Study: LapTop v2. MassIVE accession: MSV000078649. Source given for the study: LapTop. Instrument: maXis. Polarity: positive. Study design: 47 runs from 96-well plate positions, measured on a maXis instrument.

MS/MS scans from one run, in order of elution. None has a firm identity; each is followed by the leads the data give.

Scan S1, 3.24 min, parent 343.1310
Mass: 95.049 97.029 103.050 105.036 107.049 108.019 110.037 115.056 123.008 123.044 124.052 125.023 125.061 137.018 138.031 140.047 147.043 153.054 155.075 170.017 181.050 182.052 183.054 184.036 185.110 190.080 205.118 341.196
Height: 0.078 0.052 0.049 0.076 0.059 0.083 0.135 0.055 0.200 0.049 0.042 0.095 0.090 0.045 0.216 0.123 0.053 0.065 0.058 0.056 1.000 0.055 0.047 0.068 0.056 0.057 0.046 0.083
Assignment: Tentative composition C18H19N2O5+.
Fragment ions: 95.049 C6H7O+ | 97.029 C5H5O2+ | 103.050 C3H7N2O2+ | 107.049 C7H7O+ | 110.037 C6H6O2+• | 123.044 C7H7O2+ | 125.023 C6H5O3+ | 137.018 C2H5N2O5+ | 138.031 C7H6O3+• | 140.047 C7H8O3+• | 153.054 C8H9O3+ | 181.050 C9H9O4+

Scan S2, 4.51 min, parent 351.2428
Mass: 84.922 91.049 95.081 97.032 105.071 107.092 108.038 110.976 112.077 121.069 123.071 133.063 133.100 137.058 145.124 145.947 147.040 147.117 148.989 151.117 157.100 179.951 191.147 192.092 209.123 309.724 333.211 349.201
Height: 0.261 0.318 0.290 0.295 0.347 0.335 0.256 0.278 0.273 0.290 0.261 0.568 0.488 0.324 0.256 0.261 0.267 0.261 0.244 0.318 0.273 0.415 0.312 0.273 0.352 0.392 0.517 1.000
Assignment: Tentative composition C23H31N2O+. Much of the strong signal is not assigned to this ion.

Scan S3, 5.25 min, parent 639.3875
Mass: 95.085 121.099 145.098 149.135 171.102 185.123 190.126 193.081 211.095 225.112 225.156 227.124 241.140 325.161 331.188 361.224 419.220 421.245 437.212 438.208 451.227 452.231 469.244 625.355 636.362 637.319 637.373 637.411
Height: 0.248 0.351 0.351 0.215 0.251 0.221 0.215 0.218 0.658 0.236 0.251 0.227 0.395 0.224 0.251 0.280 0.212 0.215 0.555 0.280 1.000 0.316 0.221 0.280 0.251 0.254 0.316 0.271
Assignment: Tentative composition C36H56NaO8+.

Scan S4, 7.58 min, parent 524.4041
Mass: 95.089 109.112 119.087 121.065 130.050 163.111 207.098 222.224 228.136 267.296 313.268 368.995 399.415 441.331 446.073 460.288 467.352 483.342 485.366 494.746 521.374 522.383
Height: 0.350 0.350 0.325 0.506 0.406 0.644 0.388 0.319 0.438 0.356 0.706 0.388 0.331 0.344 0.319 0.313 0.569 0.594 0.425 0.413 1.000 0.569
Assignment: Tentative composition C27H59NO6P+. This scan alone may not settle the call.

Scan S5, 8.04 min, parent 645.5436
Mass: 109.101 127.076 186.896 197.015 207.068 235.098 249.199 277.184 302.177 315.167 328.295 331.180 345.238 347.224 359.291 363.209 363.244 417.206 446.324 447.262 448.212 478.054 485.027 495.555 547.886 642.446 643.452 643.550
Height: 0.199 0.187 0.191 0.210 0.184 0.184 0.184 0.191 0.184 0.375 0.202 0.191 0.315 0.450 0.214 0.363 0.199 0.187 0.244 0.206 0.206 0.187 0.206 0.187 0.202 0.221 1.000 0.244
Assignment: Tentative composition C39H74NaO5+.

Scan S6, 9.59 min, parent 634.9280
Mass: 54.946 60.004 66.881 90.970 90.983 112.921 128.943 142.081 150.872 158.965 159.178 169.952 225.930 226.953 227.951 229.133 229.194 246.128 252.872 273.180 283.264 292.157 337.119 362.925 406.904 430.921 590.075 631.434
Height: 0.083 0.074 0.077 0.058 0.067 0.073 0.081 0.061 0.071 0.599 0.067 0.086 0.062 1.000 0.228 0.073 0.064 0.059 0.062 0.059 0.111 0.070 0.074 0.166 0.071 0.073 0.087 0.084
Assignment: Likely inorganic or metal-containing ion. This scan alone may not settle the call.

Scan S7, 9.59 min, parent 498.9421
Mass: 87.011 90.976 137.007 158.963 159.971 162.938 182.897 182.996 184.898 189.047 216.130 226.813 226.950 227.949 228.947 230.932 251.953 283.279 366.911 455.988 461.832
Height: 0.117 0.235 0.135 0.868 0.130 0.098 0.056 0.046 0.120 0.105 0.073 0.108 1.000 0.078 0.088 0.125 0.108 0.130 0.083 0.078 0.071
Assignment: Likely inorganic or metal-containing ion.

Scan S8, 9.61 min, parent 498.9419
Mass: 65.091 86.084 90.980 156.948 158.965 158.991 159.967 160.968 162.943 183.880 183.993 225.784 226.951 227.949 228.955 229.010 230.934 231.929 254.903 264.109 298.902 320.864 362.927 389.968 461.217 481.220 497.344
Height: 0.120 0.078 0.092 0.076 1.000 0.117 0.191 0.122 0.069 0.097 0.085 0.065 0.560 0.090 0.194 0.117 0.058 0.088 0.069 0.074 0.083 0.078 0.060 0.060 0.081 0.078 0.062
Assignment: Likely inorganic or metal-containing ion.

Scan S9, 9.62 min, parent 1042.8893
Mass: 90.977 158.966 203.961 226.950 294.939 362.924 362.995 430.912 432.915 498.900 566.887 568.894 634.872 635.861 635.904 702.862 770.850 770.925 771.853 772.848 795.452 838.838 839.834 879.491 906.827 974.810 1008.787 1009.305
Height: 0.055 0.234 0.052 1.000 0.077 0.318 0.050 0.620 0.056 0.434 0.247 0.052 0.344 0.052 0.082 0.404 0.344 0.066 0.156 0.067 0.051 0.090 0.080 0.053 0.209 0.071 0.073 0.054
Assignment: Likely salt cluster ion: C18H32O28P2Na9K2+.

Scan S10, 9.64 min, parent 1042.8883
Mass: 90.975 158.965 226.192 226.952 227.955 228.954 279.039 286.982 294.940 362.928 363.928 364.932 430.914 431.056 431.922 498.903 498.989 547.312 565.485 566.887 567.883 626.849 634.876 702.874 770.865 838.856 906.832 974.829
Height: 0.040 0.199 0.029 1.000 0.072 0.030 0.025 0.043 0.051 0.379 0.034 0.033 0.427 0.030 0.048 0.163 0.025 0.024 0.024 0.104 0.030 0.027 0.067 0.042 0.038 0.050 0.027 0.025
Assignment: Likely salt cluster ion: C18H30O28S2Na9K2+.
